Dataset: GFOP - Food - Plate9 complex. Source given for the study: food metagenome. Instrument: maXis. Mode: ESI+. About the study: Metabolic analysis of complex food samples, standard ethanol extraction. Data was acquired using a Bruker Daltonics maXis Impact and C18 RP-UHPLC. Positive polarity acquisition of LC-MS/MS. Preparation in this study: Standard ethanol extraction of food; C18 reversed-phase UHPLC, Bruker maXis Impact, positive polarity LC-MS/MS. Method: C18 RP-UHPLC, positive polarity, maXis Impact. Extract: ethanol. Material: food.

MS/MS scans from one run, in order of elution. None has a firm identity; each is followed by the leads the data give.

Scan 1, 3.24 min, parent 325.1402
strong (>30%): 191.082 [C10H11N2O2+ (piece *n1c(=O)c(=O)[nH]c2cc(C)c(C)cc21)]
medium (5-30%): 192.086 173.074 175.087 [C10H11N2O+] 124.086 227.115 147.093 189.055 [C11H9O3+] 86.097 [C5H12N+] 84.080 [C5H10N+] 307.128 [C15H19N2O5+]
Annotation: [M+H]+ of C15H20N2O6, probably Quinoxalinedione + 2Methyl +, Cc1cc2[nH]c(=O)c(=O)n(CC(O)C(O)C(O)CO)c2cc1C. Likely class: Diazanaphthalenes. Estimated probability 0.77.
Structure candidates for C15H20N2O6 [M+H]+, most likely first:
77% Quinoxalinedione + 2Methyl +, Cc1cc2[nH]c(=O)c(=O)n(CC(O)C(O)C(O)CO)c2cc1C
5% Cc1cc2[nH]c(=O)c(=O)[nH]c2c(CC(O)C(O)C(O)CO)c1C
18% not listed

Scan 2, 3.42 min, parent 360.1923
strong (>30%): 213.124 [C10H17N2O3+] 120.082 [C8H10N+]
medium (5-30%): 116.071 [C5H10NO2+] 70.066 214.124 [C14H16NO+] 217.134 [C13H17N2O+] 163.078 137.095 121.082 105.033 165.093
weak (<5%): 245.129 [C14H17N2O2+] 215.128 272.060
Annotation: Likely Phe-Pro-Pro, NC(Cc1ccccc1)C(=O)N1CCCC1C(=O)N1CCCC1C(=O)O or a close isomer (C19H25N3O4, [M+H]+). Likely class: Polypeptides. Estimated probability 0.72.
Structure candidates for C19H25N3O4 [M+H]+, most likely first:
72% Phe-Pro-Pro, NC(Cc1ccccc1)C(=O)N1CCCC1C(=O)N1CCCC1C(=O)O
28% not listed

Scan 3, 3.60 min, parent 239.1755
strong (>30%): 120.081 [C8H10N+]
medium (5-30%): 105.070 [C8H9+] 121.085 221.165 [C13H21N2O+] 137.108 [C8H13N2+] 136.102 103.055 [C8H7+] 222.167 237.157 239.178 [C13H23N2O2+ (precursor)]
weak (<5%): 208.145 191.154 [C12H19N2+] 180.144
Annotation: Ion C13H23N2O2+, likely [M+H]+ of C13H22N2O2; structure open. Estimated probability 0.86.

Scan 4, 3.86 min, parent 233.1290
strong (>30%): 215.118 [C13H15N2O+] 135.091 [C8H11N2+] 187.122
medium (5-30%): 173.107 [C11H13N2+] 136.099 [C8H12N2+•] 233.130 [C13H17N2O2+ (precursor)] 159.086 216.124 146.096 [C10H12N+] 172.098 188.126 171.091 [C11H11N2+] 118.068 121.078
Annotation: Best ion formula, uncertain: C13H17N2O2+. The call may need more than this one scan. Estimated probability 0.79.
Structure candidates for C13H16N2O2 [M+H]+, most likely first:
9% Cc1nc(C)c(Cc2ccc(CO)o2)nc1C (in silico)
3% 1-(furan-2-yl)-2-(3,5,6-trimethylpyrazin-2-yl)ethanol, Cc1nc(C)c(CC(O)c2ccco2)nc1C
88% not listed

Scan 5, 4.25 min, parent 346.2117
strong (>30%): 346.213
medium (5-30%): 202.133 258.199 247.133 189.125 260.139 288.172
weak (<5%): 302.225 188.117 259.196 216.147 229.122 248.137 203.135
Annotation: No confident match or formula.

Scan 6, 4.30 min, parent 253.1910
strong (>30%): 123.092 [C7H11N2+] 122.097 [C8H12N+] 139.123 [C8H15N2+]
medium (5-30%): 253.191 [C14H25N2O2+ (precursor)] 151.122 [C9H15N2+] 124.099 138.113 153.139 [C9H17N2+] 137.109 107.073 [C7H9N+•] 179.152 207.186 [C13H23N2+] 114.067 165.140 [C10H17N2+]
Annotation: Ion C14H25N2O2+, likely [M+H]+ of C14H24N2O2; structure open. Likely class: Carboxylic acids and derivatives. Estimated probability 0.74.

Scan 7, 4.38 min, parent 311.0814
strong (>30%): 156.077 [C6H10N3O2+ (piece *Nc1cc(OC)nc(OC)n1)] 156.011 [C6H6NO2S+ (piece *S(=O)(=O)c1ccc(N)cc1)] 108.045 [C6H6NO+]
medium (5-30%): 92.050 [C6H6N+ (piece *c1ccc(N)cc1)] 311.081 [C12H15N4O4S+ (precursor)] 154.061 [C6H8N3O2+ (piece *Nc1cc(OC)nc(OC)n1)] 245.104 [C12H13N4O2+] 155.068 173.059 218.023 [C6H8N3O4S+ (piece *S(=O)(=O)Nc1cc(OC)nc(OC)n1)] 157.079 141.054
weak (<5%): 127.050 [C5H7N2O2+] 230.079
Annotation: [M+H]+ of C12H14N4O4S, probably Sulfadimethoxine, COc1cc(NS(=O)(=O)c2ccc(N)cc2)nc(OC)n1. Estimated probability 0.79.
Structure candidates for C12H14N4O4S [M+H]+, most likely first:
79% Sulfadimethoxine, COc1cc(NS(=O)(=O)c2ccc(N)cc2)nc(OC)n1
9% sulphamoprine, COc1cc(OC)nc(NS(=O)(=O)c2ccc(N)cc2)n1
5% Sulfadoxine, COc1ncnc(NS(=O)(=O)c2ccc(N)cc2)c1OC
7% not listed

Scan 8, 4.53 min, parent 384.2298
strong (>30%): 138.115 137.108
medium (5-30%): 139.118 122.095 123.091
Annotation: Fragments with one fitting formula: 137.108 C8H13N2+, 123.091 C7H11N2+.

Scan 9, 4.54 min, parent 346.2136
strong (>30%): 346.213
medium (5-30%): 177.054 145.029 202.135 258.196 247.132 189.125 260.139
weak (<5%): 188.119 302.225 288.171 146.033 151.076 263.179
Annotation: Ranked ion formulas (unconfirmed): C19H28N3O3+ 0.52. Top candidate: [M+H]+ of C19H27N3O3. Assuming C19H28N3O3+: peaks explained: 288.171 C16H22N3O2+, 260.139 C14H18N3O2+, 202.135 C12H16N3+, 188.119 C11H14N3+, 177.054 C10H9O3+, 151.076 C9H11O2+, 145.029 C9H5O2+.

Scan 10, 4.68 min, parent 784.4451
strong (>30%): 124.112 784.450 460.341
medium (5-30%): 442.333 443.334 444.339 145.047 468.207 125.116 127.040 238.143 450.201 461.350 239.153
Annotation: Neutral losses: C12H20O10 to 460.341. Fragments with one fitting formula: 127.040 C6H7O3+, 124.112 C8H14N+.

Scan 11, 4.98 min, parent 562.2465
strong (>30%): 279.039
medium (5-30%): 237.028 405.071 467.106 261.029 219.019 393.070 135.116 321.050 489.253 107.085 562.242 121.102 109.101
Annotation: Fragments with one fitting formula: 109.101 C8H13+, 107.085 C8H11+.

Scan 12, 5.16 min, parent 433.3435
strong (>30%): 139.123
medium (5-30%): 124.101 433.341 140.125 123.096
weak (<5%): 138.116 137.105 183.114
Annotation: Fragments with one fitting formula: 139.123 C8H15N2+. Ranked ion formulas (unconfirmed): C26H45N2O3+ 0.21.

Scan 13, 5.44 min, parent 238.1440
strong (>30%): 178.123 [C11H16NO+]
medium (5-30%): 136.112 [C9H14N+] 148.076 [C9H10NO+] 109.065 [C7H9O+] 179.124 119.086 [C9H11+] 238.145 [C13H20NO3+ (precursor)] 150.126
weak (<5%): 137.096 [C9H13O+] 135.105 149.084 94.066 [C6H8N+] 162.091 [C10H12NO+] 119.062
Annotation: Ion C13H20NO3+, likely [M+H]+ of C13H19NO3; structure open. Estimated probability 0.85.

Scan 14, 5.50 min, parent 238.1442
strong (>30%): 178.123 [C11H16NO+]
medium (5-30%): 136.112 [C9H14N+] 148.076 [C9H10NO+] 179.126 109.066 238.145 [C13H20NO3+ (precursor)] 119.086 [C9H11+] 137.096 [C9H13O+]
weak (<5%): 150.127 [C10H16N+] 121.088 149.081 162.094 135.107
Annotation: Ion C13H20NO3+, likely [M+H]+ of C13H19NO3; structure open. Estimated probability 0.86.

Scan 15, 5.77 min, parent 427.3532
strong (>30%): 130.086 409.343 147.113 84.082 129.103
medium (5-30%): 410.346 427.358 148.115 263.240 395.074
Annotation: Neutral losses: H2O to 409.343. Fragments with one fitting formula: 147.113 C6H15N2O2+, 84.082 C5H10N+.

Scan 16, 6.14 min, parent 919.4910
strong (>30%): 163.060 [C6H11O5+] 433.332 [C27H45O4+] 415.322 [C27H43O3+] 145.050 [C6H9O4+]
medium (5-30%): 434.333 416.324 289.216 [C19H29O2+] 127.039 [C6H7O3+] 325.112 91.039 [C3H7O3+] 85.029 [C4H5O2+] 271.206 [C19H27O+] 164.064 431.317 [C27H43O4+]
Annotation: Tentatively CC1CCC2(OC1)OC1CC3C4CCC5CC(OC6OC(CO)C(OC7OC(CO)C(O)C(O)C7O)C(O)C6OC6OC(CO)C(O)C(O)C6O)C(O)CC5(C)C4CCC3(C)C1C2C or a related isomer (C45H74O19, [M+H]+). Likely class: Steroids and steroid derivatives. Estimated probability 0.52.
Structure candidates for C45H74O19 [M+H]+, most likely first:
4% CC1=C(CCC(C)COC2OC(CO)C(O)C(O)C2O)OC2CC3C4CCC5CC(OC6OC(CO)C(O)C(O)C6OC6OC(CO)C(O)C(O)C6O)C(O)CC5(C)C4CCC3(C)C12
4% CC1CCC2(OC1)OC1CC3C4CCC5CC(OC6OC(CO)C(O)C(OC7OC(CO)C(O)C(O)C7OC7OC(CO)C(O)C(O)C7O)C6O)C(O)CC5(C)C4CCC3(C)C1C2C
3% CC1CCC2(OC1)OC1CC3C4CCC5CC(OC6OC(CO)C(OC7OC(CO)C(O)C(O)C7O)C(O)C6OC6OC(CO)C(O)C(O)C6O)C(O)CC5(C)C4CCC3(C)C1C2C
89% not listed

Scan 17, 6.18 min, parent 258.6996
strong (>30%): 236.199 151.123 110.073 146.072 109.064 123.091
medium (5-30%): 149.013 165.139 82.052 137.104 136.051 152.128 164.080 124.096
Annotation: No annotation.

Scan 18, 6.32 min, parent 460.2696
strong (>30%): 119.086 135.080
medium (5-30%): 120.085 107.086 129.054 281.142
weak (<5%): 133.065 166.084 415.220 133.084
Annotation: Ranked ion formulas (unconfirmed): C26H38NO6+ 0.77. Assuming C26H38NO6+: peaks explained: 135.080 C9H11O+, 133.065 C9H9O+, 129.054 C6H9O3+, 119.086 C9H11+, 107.086 C8H11+. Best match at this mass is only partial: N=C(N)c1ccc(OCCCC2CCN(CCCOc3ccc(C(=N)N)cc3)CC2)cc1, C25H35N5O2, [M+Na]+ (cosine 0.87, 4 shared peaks).

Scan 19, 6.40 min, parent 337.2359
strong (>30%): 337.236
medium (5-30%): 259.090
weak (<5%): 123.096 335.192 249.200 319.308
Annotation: Ion formula C18H34NaO4+; adduct and structure open. Another ion of the same compound would help confirm this.

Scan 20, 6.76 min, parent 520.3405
strong (>30%): 184.075 [C12H10NO+]
medium (5-30%): 185.080 337.275 [C21H37O3+] 167.982
Annotation: Likely the lipid LPC 18:2 (C26H50NO7P, [M+H]+). Estimated probability 0.82.

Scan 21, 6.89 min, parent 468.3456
strong (>30%): 184.074 [C5H15NO4P+] 104.107 [C5H14NO+] 468.344 [C23H51NO6P+ (precursor)]
medium (5-30%): 125.001 [C2H6O4P+] 86.097 [C5H12N+] 466.330 185.077 426.198
weak (<5%): 333.323
Annotation: Tentatively the lipid LPC O-15:0 (C23H50NO6P, [M+H]+). Estimated probability 0.61.

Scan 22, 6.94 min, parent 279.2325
strong (>30%): 95.086 [C7H11+] 109.101 [C8H13+] 81.070 [C6H9+]
medium (5-30%): 123.117 [C9H15+] 67.055 [C5H7+] 93.070 [C7H9+] 135.118 [C10H15+] 79.055 [C6H7+] 121.101 [C9H13+] 107.085 [C8H11+] 96.089 279.232 [C18H31O2+ (precursor)] 110.105 131.086 [C10H11+]
Annotation: Likely the lipid FA 18:3 (C18H30O2, [M+H]+). Estimated probability 0.82.

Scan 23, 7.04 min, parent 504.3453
strong (>30%): 184.074 [C5H15NO4P+] 504.344 [C26H51NO6P+ (precursor)] 104.106 [C5H14NO+] 125.000 [C2H6O4P+]
medium (5-30%): 181.026 [C5H10O5P+] 240.100 [C8H19NO5P+] 86.097 [C5H12N+] 185.075 363.294 364.298 [C19H43NO3P+]
weak (<5%): 339.285 98.987
Annotation: Tentatively the lipid LPC O-18:3 (C26H50NO6P, [M+H]+). Estimated probability 0.55.

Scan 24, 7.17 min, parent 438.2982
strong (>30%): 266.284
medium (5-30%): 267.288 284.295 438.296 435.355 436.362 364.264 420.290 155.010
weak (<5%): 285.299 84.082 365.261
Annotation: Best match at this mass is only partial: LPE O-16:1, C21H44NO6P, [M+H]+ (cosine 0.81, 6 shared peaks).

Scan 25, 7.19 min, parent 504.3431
strong (>30%): 445.270 [C21H43NaO6P+]
medium (5-30%): 446.273 104.107 [C5H14NO+] 504.342 146.982 [C2H5NaO4P+]
weak (<5%): 86.097 447.275 443.254 501.336
Annotation: Tentatively the lipid LPC O-16:0 (C24H52NO6P, [M+Na]+). Estimated probability 0.62.

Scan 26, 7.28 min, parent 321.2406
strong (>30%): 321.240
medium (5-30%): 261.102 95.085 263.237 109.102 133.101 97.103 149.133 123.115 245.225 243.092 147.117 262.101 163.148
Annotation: Fragments with one fitting formula: 163.148 C12H19+, 147.117 C11H15+, 133.101 C10H13+, 109.102 C8H13+, 95.085 C7H11+.

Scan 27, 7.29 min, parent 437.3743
strong (>30%): 419.363 [C26H47N2O2+] 140.068 140.107 [C8H14NO+] 157.134 [C8H17N2O+] 139.123 [C8H15N2+] 437.374 [C26H49N2O3+ (precursor)] 420.366
medium (5-30%): 122.097 [C8H12N+] 334.310 [C22H40NO+] 332.296 [C22H38NO+] 266.285 [C18H36N+] 401.354 [C26H45N2O+] 435.359
weak (<5%): 421.364
Annotation: Best ion formula, uncertain: C26H49N2O3+. Estimated probability 0.83.

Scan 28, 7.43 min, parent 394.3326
strong (>30%): 132.103 [C6H14NO2+] 86.097 [C5H12N+]
medium (5-30%): 95.086 [C7H11+] 136.075 [C8H10NO+] 81.070 [C6H9+] 87.099 337.204 133.102 [C10H13+] 245.228 121.099 348.330 165.054 [C9H9O3+] 109.103
weak (<5%): 93.070 [C7H9+]
Annotation: Tentatively the lipid FA 18:2 amide of leucine (C24H43NO3, [M+H]+). Estimated probability 0.64.

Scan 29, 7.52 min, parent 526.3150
strong (>30%): 184.074 [C5H15NO4P+] 341.306 [C21H41O3+]
medium (5-30%): 342.309 155.011 [C3H8O5P+] 354.300 [C21H40NO3+] 185.076
weak (<5%): 173.021 [C3H10O6P+] 124.999 [C2H6O4P+] 98.984 88.041 267.270 524.371
Annotation: Tentatively the lipid LPS 18:0 (C24H48NO9P, [M+H]+). Estimated probability 0.57.
